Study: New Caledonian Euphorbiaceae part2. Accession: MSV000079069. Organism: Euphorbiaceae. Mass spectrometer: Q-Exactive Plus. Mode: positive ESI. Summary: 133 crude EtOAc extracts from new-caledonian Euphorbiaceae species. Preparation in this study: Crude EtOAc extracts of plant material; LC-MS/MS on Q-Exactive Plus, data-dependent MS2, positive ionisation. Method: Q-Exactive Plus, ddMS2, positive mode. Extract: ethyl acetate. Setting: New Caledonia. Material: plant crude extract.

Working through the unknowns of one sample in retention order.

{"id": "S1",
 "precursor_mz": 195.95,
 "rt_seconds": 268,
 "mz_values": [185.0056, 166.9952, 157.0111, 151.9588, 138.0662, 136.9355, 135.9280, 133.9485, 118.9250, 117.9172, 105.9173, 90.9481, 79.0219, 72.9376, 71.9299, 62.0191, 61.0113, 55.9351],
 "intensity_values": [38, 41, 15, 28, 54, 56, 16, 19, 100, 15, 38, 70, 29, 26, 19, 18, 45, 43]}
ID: Probably not a sample metabolite as such: iron adduct ion, FeC4H4N4S+.

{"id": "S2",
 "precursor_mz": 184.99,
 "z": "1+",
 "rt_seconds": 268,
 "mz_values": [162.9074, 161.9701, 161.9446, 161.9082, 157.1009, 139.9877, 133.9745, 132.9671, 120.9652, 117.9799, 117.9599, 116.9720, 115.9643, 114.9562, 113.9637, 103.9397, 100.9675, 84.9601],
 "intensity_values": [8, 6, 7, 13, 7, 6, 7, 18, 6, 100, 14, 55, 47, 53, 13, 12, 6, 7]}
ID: Reads as inorganic or metal-containing ion.

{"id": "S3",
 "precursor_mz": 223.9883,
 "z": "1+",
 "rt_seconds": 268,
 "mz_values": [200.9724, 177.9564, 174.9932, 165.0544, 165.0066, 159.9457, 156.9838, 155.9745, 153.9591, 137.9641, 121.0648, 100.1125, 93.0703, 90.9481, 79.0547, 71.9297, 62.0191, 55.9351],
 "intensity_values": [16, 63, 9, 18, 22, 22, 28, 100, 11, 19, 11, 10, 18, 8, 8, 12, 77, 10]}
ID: Reads as inorganic or metal-containing ion.
